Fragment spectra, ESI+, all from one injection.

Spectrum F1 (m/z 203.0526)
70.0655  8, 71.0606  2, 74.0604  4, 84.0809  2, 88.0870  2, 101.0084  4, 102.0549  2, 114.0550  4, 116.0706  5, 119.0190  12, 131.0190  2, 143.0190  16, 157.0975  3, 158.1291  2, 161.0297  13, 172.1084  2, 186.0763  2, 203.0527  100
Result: By mass alone: 71.0606 C3H7N2+. No confident formula. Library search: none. Retention 1.1 min.

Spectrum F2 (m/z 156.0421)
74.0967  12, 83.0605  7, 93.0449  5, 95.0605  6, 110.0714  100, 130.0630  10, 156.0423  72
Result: By mass alone: 93.0449 C5H5N2+. No confident formula. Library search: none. Retention 1.1 min.

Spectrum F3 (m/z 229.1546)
70.0654  14 (C4H8N+ pyrrolinium (proline/pyrrolidine immonium)), 72.0810  2 (C4H10N+), 73.0844  1, 83.0492  1 (C5H7O+), 114.0549  2 (C5H8NO2+), 114.0915  1 (C6H12NO+), 124.0757  3 (C7H10NO+), 140.1070  3 (C8H14NO+ (loss of C3H7NO2)), 141.1105  4, 142.0863  24 (C7H12NO2+ (loss of C4H9NO)), 170.0809  1 (C8H12NO3+ (loss of C3H9N)), 212.1840  2, 229.1546  100 (C11H21N2O3+ precursor)
Result: [M]+ of C11H21N2O3, probably Tmap, CC(C(=O)N1CCCC1C(=O)[O-])[N+](C)(C)C. Class: Carboxylic acids and derivatives. (p = 0.70). Retention 1.2 min.
Possible structures for C11H20N2O3 [M]+ (probability): Tmap, CC(C(=O)N1CCCC1C(=O)[O-])[N+](C)(C)C 0.70; not listed 0.30

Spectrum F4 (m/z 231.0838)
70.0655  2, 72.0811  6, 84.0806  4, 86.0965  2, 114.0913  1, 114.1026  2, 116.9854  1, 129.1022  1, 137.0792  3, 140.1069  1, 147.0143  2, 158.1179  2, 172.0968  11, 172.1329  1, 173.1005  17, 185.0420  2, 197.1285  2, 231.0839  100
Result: Precursor loses C2H6O to 185.0420. By mass alone: 84.0806 C5H10N+, 72.0811 C4H10N+, 70.0655 C4H8N+. Possible markers: 84.0806 (lysine or pipecolate immonium). No confident formula. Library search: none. Retention 1.3 min.

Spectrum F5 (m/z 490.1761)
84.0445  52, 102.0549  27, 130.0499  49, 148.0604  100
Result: Reads as magnesium adduct ion (MgC17H30N4O11+). (p = 0.56). Retention 1.4 min.

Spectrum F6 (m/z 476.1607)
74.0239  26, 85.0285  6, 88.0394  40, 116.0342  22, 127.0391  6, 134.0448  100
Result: By mass alone: 127.0391 C6H7O3+, 116.0342 C4H6NO3+, 88.0394 C3H6NO2+, 85.0285 C4H5O2+, 74.0239 C2H4NO2+. No confident formula. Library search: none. Retention 1.4 min.

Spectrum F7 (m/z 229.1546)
70.0654  17 (C4H8N+), 114.0551  3 (C5H8NO2+), 124.0757  3 (C7H10NO+), 142.0863  27 (C7H12NO2+ (loss of C4H9NO)), 170.0812  2 (C8H12NO3+ (loss of C3H9N)), 229.1547  100 (C11H21N2O3+ precursor)
Result: [M]+ of C11H21N2O3; best candidate, uncertain: Tmap, CC(C(=O)N1CCCC1C(=O)[O-])[N+](C)(C)C. (p = 0.69). Retention 1.6 min.
Possible structures for C11H20N2O3 [M]+ (probability): Tmap, CC(C(=O)N1CCCC1C(=O)[O-])[N+](C)(C)C 0.69; not listed 0.31

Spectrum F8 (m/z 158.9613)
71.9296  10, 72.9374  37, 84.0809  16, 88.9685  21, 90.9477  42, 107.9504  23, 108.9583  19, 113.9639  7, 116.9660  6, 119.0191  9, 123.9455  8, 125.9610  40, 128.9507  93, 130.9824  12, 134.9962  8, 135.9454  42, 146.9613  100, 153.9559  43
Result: Likely inorganic or metal-containing ion. (p = 0.80). Retention 1.6 min.

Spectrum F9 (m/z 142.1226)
72.9374  10, 84.0808  100 (C5H10N+ (loss of C3H6O)), 90.9477  6, 96.0807  8 (C6H10N+ (loss of C2H6O)), 113.9637  14, 124.1121  9 (C8H14N+ (loss of H2O)), 131.9742  9, 142.1226  70 (C8H16NO+ precursor)
Result: Ion C8H16NO+, likely [M+H]+ of C8H15NO; structure open. (p = 0.72). Retention 1.7 min.
Possible structures for C8H15NO [M+H]+ (probability): Hygrine, CC(=O)CC1CCCN1C 0.25; Pelletierine, CC(=O)CC1CCCCN1 0.10; not listed 0.65

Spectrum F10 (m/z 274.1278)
82.0652  6 (C5H8N+), 84.0809  60 (C5H10N+), 125.0710  10, 126.0913  11 (C7H12NO+), 142.0863  10 (C7H12NO2+), 168.1020  5 (C9H14NO2+), 169.0608  18, 170.0813  5 (C8H12NO3+), 171.0764  7, 186.1125  100 (C9H16NO3+ (loss of C3H4O3)), 199.0714  27, 274.1284  56 (C12H20NO6+ precursor)
Result: Tentative composition C12H20NO6+. (p = 0.68). Retention 1.7 min.

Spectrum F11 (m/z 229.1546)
70.0654  15 (C4H8N+), 114.0550  2 (C5H8NO2+), 114.0916  1 (C6H12NO+), 124.0757  3 (C7H10NO+), 141.1107  1, 142.0863  26 (C7H12NO2+ (loss of C4H9NO)), 170.0814  1 (C8H12NO3+ (loss of C3H9N)), 229.1548  100 (C11H21N2O3+ precursor)
Result: [M]+ of C11H21N2O3; best candidate, uncertain: Tmap, CC(C(=O)N1CCCC1C(=O)[O-])[N+](C)(C)C. Class: Carboxylic acids and derivatives. (p = 0.69). Retention 1.7 min.
Possible structures for C11H20N2O3 [M]+ (probability): Tmap, CC(C(=O)N1CCCC1C(=O)[O-])[N+](C)(C)C 0.69; not listed 0.31

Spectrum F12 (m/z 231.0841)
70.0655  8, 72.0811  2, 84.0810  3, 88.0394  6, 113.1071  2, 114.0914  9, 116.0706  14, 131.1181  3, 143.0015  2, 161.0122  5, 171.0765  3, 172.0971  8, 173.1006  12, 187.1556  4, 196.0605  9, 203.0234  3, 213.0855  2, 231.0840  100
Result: By mass alone: 171.0765 C7H11N2O3+, 88.0394 C3H6NO2+, 84.0810 C5H10N+, 72.0811 C4H10N+, 70.0655 C4H8N+. Possible markers: 84.0810 (lysine or pipecolate immonium), 70.0655 (proline immonium). No confident formula. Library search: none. Retention 1.8 min.

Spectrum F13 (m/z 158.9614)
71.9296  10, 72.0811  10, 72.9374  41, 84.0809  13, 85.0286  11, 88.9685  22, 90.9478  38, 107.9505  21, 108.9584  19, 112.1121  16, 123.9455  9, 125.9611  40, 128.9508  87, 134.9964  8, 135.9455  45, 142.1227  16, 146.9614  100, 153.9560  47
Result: Likely inorganic or metal-containing ion. (p = 0.80). Retention 1.8 min.

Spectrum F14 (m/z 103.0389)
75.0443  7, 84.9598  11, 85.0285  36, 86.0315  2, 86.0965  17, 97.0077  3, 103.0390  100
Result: Precursor loses H2O to 85.0285, CO to 75.0443. By mass alone: 85.0285 C4H5O2+, 75.0443 C3H7O2+. No confident formula. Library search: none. Retention 1.9 min.

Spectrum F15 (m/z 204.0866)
84.0445  57 (C4H6NO+), 85.0284  12 (C4H5O2+), 87.0441  12 (C4H7O2+), 96.0444  36 (C5H6NO+), 97.0284  33 (C5H5O2+), 98.0601  19 (C5H8NO+), 110.0602  11 (C6H8NO+ (loss of C2H6O4)), 114.0550  49 (C5H8NO2+ (loss of C3H6O3)), 126.0549  81 (C6H8NO2+ (loss of C2H6O3)), 138.0550  100 (C7H8NO2+ (loss of CH6O3)), 140.0705  8 (C7H10NO2+ (loss of CH2O2 + H2O)), 140.1071  13, 144.0656  29 (C6H10NO3+ (loss of C2H4O2)), 158.0814  30 (C7H12NO3+ (loss of CH2O2)), 158.1175  31, 168.0655  20 (C8H10NO3+ (loss of 2 H2O)), 186.0760  21 (C8H12NO4+ (loss of H2O)), 204.0864  63 (C8H14NO5+ precursor)
Result: Likely N-acetylglucosamine, CC(=O)NC1C(O)OC(CO)C(O)C1O or a close isomer (C8H15NO6, [M+H-H2O]+). Class: Organooxygen compounds. (p = 0.73). Retention 1.9 min.
Possible structures (probability): N-acetylglucosamine, CC(=O)NC1C(O)OC(CO)C(O)C1O as [M+H-H2O]+ 0.37; N-Acetyl-D-Mannosamine, CC(=O)NC(C=O)C(O)C(O)C(O)CO as [M+H-H2O]+ 0.08; CC1=NC2C(O1)OC(CO)C(O)C2O as [M+H]+ 0.05; CC(=O)NC1C(O)C(O)OC(CO)C1O as [M+H-H2O]+ 0.03; not listed 0.47

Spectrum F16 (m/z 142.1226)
72.9374  16, 81.0700  4 (C6H9+ (loss of C2H7NO)), 84.0809  100 (C5H10N+ (loss of C3H6O)), 90.9477  11, 96.0807  11 (C6H10N+ (loss of C2H6O)), 108.9583  5, 113.9637  22, 116.9660  4, 124.1121  12 (C8H14N+ (loss of H2O)), 125.0598  6, 131.9742  16, 142.1227  92 (C8H16NO+ precursor)
Result: Ion C8H16NO+, likely [M+H]+ of C8H15NO; structure open. (p = 0.72). Retention 2.0 min.
Possible structures for C8H15NO [M+H]+ (probability): Hygrine, CC(=O)CC1CCCN1C 0.25; Pelletierine, CC(=O)CC1CCCCN1 0.10; not listed 0.65

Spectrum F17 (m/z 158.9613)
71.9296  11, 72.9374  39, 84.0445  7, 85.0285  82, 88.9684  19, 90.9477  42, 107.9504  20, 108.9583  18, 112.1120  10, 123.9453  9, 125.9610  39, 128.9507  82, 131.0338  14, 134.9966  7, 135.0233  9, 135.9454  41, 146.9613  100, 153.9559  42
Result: Likely inorganic or metal-containing ion. (p = 0.80). Retention 2.0 min.

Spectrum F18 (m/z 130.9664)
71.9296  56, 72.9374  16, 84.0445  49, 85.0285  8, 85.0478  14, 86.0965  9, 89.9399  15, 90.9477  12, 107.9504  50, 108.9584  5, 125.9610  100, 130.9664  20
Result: Likely inorganic or metal-containing ion. (p = 0.80). Retention 2.0 min.

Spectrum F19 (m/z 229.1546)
70.0654  17 (C4H8N+), 114.0549  3 (C5H8NO2+), 124.0756  3 (C7H10NO+), 142.0863  28 (C7H12NO2+ (loss of C4H9NO)), 170.0813  1 (C8H12NO3+ (loss of C3H9N)), 229.1547  100 (C11H21N2O3+ precursor)
Result: [M]+ of C11H21N2O3; best candidate, uncertain: Tmap, CC(C(=O)N1CCCC1C(=O)[O-])[N+](C)(C)C. Class: Carboxylic acids and derivatives. (p = 0.69). Retention 2.0 min.
Possible structures for C11H20N2O3 [M]+ (probability): Tmap, CC(C(=O)N1CCCC1C(=O)[O-])[N+](C)(C)C 0.69; not listed 0.31

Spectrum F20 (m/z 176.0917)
84.0445  100 (C4H6NO+ (loss of C3H8O3)), 85.0285  6 (C4H5O2+ (loss of C3H9NO2)), 130.0499  30 (C5H8NO3+ (loss of C2H6O)), 130.0862  33 (C6H12NO2+ (loss of CH2O2)), 131.0338  5 (C5H7O4+ (loss of C2H7N)), 176.0918  5 (C7H14NO4+ precursor)
Result: [M+H]+ of C7H13NO4, probably Poly(gamma-ethyl L-glutamate), CCOC(=O)CCC(N)C(=O)O. Class: Carboxylic acids and derivatives. (p = 0.77). Retention 2.0 min.
Possible structures for C7H13NO4 [M+H]+ (probability): Poly(gamma-ethyl L-glutamate), CCOC(=O)CCC(N)C(=O)O 0.77; not listed 0.23

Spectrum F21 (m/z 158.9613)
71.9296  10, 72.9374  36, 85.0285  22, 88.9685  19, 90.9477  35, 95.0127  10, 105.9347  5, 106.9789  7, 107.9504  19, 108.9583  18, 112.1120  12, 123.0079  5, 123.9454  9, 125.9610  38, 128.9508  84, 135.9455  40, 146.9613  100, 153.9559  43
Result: Likely inorganic or metal-containing ion. (p = 0.80). Retention 2.1 min.

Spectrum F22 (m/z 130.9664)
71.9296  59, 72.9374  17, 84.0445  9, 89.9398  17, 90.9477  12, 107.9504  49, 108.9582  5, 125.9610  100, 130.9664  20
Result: Likely inorganic or metal-containing ion. (p = 0.80). Retention 2.1 min.

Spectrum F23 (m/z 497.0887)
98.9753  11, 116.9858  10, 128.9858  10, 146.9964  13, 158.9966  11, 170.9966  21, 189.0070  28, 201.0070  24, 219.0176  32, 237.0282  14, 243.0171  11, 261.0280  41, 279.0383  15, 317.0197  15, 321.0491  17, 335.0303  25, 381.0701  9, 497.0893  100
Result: Tentative composition C16H26KO15+. Another ion of the same compound would help confirm this. Much of the strong signal is not assigned to this ion. Retention 2.2 min.

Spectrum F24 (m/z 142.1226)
72.9374  15, 81.0700  4 (C6H9+ (loss of C2H7NO)), 84.0809  100 (C5H10N+ (loss of C3H6O)), 90.9477  10, 96.0807  11 (C6H10N+ (loss of C2H6O)), 108.9583  5, 113.9637  21, 124.1120  13 (C8H14N+ (loss of H2O)), 125.0596  7, 131.9742  16, 142.1226  93 (C8H16NO+ precursor)
Result: Ion C8H16NO+, likely [M+H]+ of C8H15NO; structure open. (p = 0.72). Retention 2.2 min.
Possible structures for C8H15NO [M+H]+ (probability): Hygrine, CC(=O)CC1CCCN1C 0.25; Pelletierine, CC(=O)CC1CCCCN1 0.10; not listed 0.65

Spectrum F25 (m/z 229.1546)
70.0654  17 (C4H8N+), 114.0549  3 (C5H8NO2+), 114.0913  1 (C6H12NO+), 124.0757  3 (C7H10NO+), 142.0863  26 (C7H12NO2+ (loss of C4H9NO)), 170.0809  1 (C8H12NO3+ (loss of C3H9N)), 229.1547  100 (C11H21N2O3+ precursor)
Result: [M]+ of C11H21N2O3; best candidate, uncertain: Tmap, CC(C(=O)N1CCCC1C(=O)[O-])[N+](C)(C)C. Class: Carboxylic acids and derivatives. (p = 0.69). Retention 2.2 min.
Possible structures for C11H20N2O3 [M]+ (probability): Tmap, CC(C(=O)N1CCCC1C(=O)[O-])[N+](C)(C)C 0.69; not listed 0.31

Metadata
Species: Solanum lycopersicum
MS platform: Q Exactive
Extract: methanol-water (1:1)
Method: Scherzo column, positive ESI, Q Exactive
Material: Roots
Project: Tomato Endophyte Positive Mode
